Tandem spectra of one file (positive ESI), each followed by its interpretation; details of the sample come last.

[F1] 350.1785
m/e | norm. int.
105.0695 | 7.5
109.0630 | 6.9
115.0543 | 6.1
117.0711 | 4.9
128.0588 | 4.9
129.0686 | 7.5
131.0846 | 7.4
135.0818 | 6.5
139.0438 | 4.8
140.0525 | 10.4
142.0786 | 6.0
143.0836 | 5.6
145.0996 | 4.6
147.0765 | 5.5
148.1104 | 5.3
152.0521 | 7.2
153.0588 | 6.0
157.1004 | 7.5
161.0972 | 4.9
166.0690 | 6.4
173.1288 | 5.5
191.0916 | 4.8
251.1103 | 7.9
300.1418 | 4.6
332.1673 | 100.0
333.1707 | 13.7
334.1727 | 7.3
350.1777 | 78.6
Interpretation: Ion C19H28NO3S+, likely [M+H]+ of C19H27NO3S; structure open. Retention time: 3.0 min.
Peak assignments: 350.1777: precursor | 332.1673: C19H26NO2S+ (H2O lost) | 300.1418: C18H22NOS+ (CH6O2 lost) | 251.1103: C14H19O2S+ (C5H9NO lost) | 166.0690: C9H12NS+ | 157.1004: C12H13+ | 153.0588: C5H13O3S+ | 152.0521: C8H10NS+ | 140.0525: C7H10NS+ | 131.0846: C10H11+ | 115.0543: C9H7+ | 105.0695: C8H9+

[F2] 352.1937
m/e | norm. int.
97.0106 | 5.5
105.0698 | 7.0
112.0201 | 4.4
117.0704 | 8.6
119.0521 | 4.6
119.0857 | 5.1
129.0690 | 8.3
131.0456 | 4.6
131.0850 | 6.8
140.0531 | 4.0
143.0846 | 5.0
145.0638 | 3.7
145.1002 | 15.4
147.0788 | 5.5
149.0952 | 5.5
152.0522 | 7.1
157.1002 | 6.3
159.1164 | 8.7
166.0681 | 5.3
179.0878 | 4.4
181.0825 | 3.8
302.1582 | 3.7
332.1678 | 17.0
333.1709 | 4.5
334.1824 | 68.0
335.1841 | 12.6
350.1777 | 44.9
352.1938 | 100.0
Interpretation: Tentative composition C19H30NO3S+. Retention time: 3.0 min.
Peak assignments: 352.1938: precursor | 334.1824: C19H28NO2S+ (H2O lost) | 302.1582: C18H24NOS+ (CH6O2 lost) | 179.0878: C11H15S+ | 166.0681: C9H12NS+ | 159.1164: C12H15+ | 157.1002: C12H13+ | 152.0522: C8H10NS+ | 149.0952: C10H13O+ | 145.1002: C11H13+ | 145.0638: C10H9O+ | 143.0846: C11H11+ | 140.0531: C7H10NS+ | 131.0850: C10H11+ | 129.0690: C10H9+ | 119.0857: C9H11+ | 119.0521: C5H11OS+ | 117.0704: C9H9+ | 105.0698: C8H9+ | 97.0106: C5H5S+

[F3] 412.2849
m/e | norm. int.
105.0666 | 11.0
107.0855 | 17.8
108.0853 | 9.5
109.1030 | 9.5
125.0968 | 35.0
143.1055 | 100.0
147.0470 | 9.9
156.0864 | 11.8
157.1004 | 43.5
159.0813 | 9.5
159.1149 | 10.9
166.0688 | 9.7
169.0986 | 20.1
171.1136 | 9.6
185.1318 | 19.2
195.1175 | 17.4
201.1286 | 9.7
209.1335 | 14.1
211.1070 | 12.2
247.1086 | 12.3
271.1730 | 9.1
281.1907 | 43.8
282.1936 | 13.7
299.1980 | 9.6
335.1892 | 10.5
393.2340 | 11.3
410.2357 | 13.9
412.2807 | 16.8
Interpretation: Tentative composition C26H38NO3+. Retention time: 3.1 min.
Peak assignments: 412.2807: precursor | 281.1907: C20H25O+ | 209.1335: C16H17+ | 201.1286: C14H17O+ | 195.1175: C15H15+ | 185.1318: C14H17+ | 159.0813: C11H11O+ | 157.1004: C12H13+ | 143.1055: C8H15O2+ | 125.0968: C8H13O+ | 107.0855: C8H11+

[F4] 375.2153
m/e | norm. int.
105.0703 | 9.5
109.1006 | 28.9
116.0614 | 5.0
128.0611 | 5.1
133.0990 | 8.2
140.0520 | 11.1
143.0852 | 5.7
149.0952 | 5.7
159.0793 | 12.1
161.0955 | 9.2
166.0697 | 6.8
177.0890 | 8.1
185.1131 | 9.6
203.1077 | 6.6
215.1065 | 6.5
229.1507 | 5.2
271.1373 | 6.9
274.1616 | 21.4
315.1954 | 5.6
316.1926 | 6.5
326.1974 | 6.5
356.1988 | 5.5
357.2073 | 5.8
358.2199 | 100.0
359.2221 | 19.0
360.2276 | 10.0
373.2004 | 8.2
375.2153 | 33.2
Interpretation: Tentative composition C22H31O5+. A better scan would help confirm this. Some main peaks are unassigned, so the spectrum may be mixed. Retention time: 3.2 min.

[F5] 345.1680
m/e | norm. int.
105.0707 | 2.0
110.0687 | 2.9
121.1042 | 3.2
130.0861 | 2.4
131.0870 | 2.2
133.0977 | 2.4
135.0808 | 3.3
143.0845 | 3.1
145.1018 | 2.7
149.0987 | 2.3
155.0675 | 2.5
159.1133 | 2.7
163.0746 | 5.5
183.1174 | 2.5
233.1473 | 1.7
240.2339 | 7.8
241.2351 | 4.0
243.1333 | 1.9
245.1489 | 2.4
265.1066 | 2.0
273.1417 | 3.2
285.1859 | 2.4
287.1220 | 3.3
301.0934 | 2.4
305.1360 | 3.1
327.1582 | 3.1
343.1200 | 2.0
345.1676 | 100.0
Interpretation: Tentative composition C18H26NaO5+. Retention time: 3.3 min.

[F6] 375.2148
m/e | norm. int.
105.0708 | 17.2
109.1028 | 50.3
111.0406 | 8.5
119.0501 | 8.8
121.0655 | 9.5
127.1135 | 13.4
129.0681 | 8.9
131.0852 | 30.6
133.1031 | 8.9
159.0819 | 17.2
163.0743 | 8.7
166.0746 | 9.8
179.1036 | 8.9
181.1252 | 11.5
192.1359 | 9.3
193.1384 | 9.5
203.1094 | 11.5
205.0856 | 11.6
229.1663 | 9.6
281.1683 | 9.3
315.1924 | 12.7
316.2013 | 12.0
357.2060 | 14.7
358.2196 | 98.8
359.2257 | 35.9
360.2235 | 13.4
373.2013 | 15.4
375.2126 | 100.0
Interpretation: Tentative composition C20H32NaO5+. Retention time: 3.3 min.

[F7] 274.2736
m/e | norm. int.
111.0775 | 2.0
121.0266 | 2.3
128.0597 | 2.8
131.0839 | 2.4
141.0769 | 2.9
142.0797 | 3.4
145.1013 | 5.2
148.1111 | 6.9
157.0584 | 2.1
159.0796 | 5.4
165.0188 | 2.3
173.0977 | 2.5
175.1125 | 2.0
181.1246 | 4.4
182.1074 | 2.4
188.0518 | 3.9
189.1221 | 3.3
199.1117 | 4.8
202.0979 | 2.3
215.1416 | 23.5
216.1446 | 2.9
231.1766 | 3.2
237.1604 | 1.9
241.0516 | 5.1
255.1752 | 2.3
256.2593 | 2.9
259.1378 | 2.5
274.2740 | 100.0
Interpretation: Ion formula C16H36NO2+; adduct and structure open. A better scan would help confirm this. Retention time: 3.3 min.

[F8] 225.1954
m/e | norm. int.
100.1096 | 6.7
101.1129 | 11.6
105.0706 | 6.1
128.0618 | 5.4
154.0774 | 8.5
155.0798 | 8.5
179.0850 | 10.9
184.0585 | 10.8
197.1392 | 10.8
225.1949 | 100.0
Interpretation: Tentative composition C13H25N2O+. A better scan would help confirm this. Retention time: 3.4 min.

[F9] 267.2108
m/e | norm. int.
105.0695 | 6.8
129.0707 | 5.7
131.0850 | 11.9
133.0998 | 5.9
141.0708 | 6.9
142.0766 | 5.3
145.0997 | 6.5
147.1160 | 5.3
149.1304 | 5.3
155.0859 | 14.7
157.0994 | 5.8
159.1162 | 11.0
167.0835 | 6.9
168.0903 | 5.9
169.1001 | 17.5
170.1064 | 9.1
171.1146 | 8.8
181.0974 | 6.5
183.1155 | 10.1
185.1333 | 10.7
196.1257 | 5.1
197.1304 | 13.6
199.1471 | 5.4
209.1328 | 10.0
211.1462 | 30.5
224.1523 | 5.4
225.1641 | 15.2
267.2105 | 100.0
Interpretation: Ion formula C20H27+; adduct and structure open. Retention time: 3.4 min.
Peak assignments: 267.2105: precursor | 225.1641: C17H21+ (C3H6 lost) | 209.1328: C16H17+ (C4H10 lost) | 199.1471: C15H19+ (C5H8 lost) | 196.1257: C15H16+• | 185.1333: C14H17+ (C6H10 lost) | 183.1155: C14H15+ (C6H12 lost) | 169.1001: C13H13+ (C7H14 lost) | 159.1162: C12H15+ | 155.0859: C12H11+ | 147.1160: C11H15+ | 142.0766: C11H10+• | 141.0708: C11H9+ | 131.0850: C10H11+ | 129.0707: C10H9+ | 105.0695: C8H9+

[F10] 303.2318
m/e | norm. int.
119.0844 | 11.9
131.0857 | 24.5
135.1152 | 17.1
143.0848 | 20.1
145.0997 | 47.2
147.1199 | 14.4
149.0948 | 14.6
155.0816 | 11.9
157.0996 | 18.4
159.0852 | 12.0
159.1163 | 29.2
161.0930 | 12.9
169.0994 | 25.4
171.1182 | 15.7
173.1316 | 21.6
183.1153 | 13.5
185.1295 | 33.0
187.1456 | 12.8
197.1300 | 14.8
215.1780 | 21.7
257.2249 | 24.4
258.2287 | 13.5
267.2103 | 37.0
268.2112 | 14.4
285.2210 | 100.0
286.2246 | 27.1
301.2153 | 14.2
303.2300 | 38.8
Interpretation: Ion formula C20H31O2+; adduct and structure open. Retention time: 3.4 min.

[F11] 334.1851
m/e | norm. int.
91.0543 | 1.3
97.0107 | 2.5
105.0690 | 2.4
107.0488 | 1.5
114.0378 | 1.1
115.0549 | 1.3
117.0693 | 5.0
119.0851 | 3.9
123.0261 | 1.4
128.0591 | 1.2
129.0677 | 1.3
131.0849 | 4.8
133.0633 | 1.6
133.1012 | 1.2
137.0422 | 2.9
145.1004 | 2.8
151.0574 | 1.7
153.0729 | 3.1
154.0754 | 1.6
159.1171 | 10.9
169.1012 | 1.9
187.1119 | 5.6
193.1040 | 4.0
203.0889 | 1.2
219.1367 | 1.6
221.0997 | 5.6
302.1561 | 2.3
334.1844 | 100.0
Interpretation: Tentative composition C19H28NO2S+. Retention time: 3.6 min.
Peak assignments: 334.1844: precursor | 302.1561: C18H24NOS+ (CH4O lost) | 221.0997: C13H17OS+ | 219.1367: C14H19O2+ | 203.0889: C13H15S+ | 193.1040: C12H17S+ | 187.1119: C13H15O+ | 169.1012: C13H13+ | 159.1171: C12H15+ | 153.0729: C9H13S+ | 151.0574: C9H11S+ | 145.1004: C11H13+ | 137.0422: C8H9S+ | 133.1012: C10H13+ | 131.0849: C10H11+ | 123.0261: C7H7S+ | 119.0851: C9H11+ | 117.0693: C9H9+ | 115.0549: C9H7+ | 114.0378: C5H8NS+ | 107.0488: C7H7O+ | 105.0690: C8H9+ | 97.0107: C5H5S+ | 91.0543: C7H7+

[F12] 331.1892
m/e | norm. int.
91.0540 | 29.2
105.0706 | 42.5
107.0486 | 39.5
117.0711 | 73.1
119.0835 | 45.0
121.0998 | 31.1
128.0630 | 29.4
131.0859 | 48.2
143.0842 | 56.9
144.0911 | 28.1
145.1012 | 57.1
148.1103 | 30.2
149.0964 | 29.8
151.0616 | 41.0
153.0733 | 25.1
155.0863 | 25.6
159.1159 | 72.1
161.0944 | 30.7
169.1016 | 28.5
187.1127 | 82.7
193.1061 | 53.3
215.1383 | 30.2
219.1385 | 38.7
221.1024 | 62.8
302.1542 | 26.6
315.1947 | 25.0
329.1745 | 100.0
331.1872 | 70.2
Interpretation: By mass alone: 169.1016 C13H13+, 155.0863 C12H11+, 149.0964 C10H13O+, 145.1012 C11H13+, 131.0859 C10H11+, 105.0706 C8H9+, 91.0540 C7H7+. Retention time: 3.6 min.

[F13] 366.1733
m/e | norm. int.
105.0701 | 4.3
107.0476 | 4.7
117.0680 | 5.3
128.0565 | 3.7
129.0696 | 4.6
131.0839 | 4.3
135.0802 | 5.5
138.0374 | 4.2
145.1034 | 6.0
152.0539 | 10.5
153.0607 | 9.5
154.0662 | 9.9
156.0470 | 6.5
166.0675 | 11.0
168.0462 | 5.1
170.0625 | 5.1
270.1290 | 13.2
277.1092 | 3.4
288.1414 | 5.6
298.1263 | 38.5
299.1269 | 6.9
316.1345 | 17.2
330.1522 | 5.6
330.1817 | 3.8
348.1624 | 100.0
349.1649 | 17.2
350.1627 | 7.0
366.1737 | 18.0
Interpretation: Tentative composition C19H28NO4S+. Retention time: 3.6 min.
Peak assignments: 366.1737: precursor | 348.1624: C19H26NO3S+ (H2O lost) | 330.1522: C19H24NO2S+ (2 H2O lost) | 316.1345: C18H22NO2S+ (CH6O2 lost) | 298.1263: C18H20NOS+ (CH8O3 lost) | 288.1414: C17H22NOS+ (C2H6O3 lost) | 270.1290: C14H22O3S+• | 170.0625: C8H12NOS+ | 166.0675: C9H12NS+ | 156.0470: C7H10NOS+ | 145.1034: C8H17S+ | 138.0374: C7H8NS+ | 135.0802: C9H11O+ | 129.0696: C10H9+ | 105.0701: C8H9+

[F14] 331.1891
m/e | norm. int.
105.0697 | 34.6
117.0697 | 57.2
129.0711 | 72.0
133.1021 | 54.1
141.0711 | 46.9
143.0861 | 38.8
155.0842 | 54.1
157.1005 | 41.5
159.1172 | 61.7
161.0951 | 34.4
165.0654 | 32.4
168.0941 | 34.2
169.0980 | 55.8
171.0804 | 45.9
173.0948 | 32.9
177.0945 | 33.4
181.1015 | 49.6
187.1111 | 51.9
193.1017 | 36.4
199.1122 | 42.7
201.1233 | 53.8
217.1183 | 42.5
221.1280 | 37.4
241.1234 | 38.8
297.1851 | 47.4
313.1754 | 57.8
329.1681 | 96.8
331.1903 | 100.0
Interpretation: Tentative composition C20H27O4+. A better scan would help confirm this. Retention time: 3.7 min.

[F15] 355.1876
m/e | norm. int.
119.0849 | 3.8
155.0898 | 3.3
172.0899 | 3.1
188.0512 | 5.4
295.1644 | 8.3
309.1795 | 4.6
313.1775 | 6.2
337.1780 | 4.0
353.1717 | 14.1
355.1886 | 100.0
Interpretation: Ion formula C20H28NaO4+; adduct and structure open. A better scan would help confirm this. Retention time: 3.7 min.

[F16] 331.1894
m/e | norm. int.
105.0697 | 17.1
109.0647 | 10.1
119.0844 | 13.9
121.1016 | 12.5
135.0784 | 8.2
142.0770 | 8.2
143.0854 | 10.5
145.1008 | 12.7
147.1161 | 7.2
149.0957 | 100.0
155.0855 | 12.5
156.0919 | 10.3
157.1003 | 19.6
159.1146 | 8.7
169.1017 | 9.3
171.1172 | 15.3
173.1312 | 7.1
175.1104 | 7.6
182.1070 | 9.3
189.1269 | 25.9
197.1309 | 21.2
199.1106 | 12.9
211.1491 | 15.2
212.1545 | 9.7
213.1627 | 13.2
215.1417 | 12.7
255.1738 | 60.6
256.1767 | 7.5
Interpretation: Tentative composition C18H28NaO4+. A better scan would help confirm this. Retention time: 3.7 min.
Peak assignments: 255.1738: C18H23O+ (H5NaO3 lost) | 211.1491: C16H19+ | 199.1106: C12H16NaO+ | 189.1269: C13H17O+ | 173.1312: C13H17+ | 171.1172: C13H15+ | 169.1017: C13H13+ | 157.1003: C12H13+ | 155.0855: C12H11+ | 149.0957: C10H13O+ | 147.1161: C11H15+ | 145.1008: C11H13+ | 143.0854: C11H11+ | 135.0784: C7H12NaO+ | 121.1016: C9H13+ | 119.0844: C9H11+ | 109.0647: C7H9O+ | 105.0697: C8H9+

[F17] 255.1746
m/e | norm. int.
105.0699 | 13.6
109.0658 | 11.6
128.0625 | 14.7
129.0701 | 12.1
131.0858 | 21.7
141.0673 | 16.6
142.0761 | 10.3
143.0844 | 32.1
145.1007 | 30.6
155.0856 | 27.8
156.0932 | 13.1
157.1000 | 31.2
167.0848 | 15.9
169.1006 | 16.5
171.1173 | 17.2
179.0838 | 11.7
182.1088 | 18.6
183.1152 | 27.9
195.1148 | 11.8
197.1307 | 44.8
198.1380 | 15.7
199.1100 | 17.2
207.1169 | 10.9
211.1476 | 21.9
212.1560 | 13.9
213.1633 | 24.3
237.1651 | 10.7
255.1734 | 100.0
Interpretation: Ion formula C18H23O+; adduct and structure open. Retention time: 3.7 min.
Peak assignments: 255.1734: precursor | 237.1651: C18H21+ (H2O lost) | 213.1633: C16H21+ (C2H2O lost) | 212.1560: C16H20+• | 211.1476: C16H19+ (C2H4O lost) | 207.1169: C16H15+ (C2H8O lost) | 182.1088: C14H14+• | 171.1173: C13H15+ (C5H8O lost) | 169.1006: C13H13+ (C5H10O lost) | 167.0848: C13H11+ (C5H12O lost) | 156.0932: C12H12+• | 155.0856: C12H11+ | 145.1007: C11H13+ | 143.0844: C11H11+ | 131.0858: C10H11+ | 129.0701: C10H9+ | 128.0625: C10H8+• | 109.0658: C7H9O+ | 105.0699: C8H9+

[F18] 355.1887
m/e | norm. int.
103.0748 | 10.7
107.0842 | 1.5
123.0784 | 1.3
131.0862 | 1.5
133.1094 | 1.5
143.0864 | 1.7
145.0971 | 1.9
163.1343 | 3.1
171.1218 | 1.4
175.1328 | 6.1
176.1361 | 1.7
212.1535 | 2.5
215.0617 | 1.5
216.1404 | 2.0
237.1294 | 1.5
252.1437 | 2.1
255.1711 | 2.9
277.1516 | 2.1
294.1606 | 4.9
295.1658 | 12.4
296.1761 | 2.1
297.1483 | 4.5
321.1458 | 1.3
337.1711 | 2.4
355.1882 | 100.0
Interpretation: Tentative composition C20H28NaO4+. Retention time: 4.1 min.
Peak assignments: 355.1882: precursor | 295.1658: C18H24NaO2+ (C2H4O2 lost) | 255.1711: C16H24NaO+ | 175.1328: C9H19O3+ | 143.0864: C11H11+ | 131.0862: C10H11+ | 123.0784: C6H12NaO+ | 103.0748: C5H11O2+

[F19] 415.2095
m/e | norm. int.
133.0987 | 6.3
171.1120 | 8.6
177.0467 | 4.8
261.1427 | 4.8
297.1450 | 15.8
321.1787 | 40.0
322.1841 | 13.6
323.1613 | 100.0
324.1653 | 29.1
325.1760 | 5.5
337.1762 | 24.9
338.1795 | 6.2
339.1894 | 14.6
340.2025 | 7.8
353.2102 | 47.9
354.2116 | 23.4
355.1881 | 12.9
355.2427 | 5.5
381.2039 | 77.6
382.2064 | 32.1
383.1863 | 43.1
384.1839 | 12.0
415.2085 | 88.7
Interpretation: Ion C22H32NaO6+, likely [M+Na]+ of C22H32O6; structure open. Retention time: 4.5 min.

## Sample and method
Organism: Cyanobacteria
Acquired on: maXis
Project: Cyanobacteria Plate 32 33 34
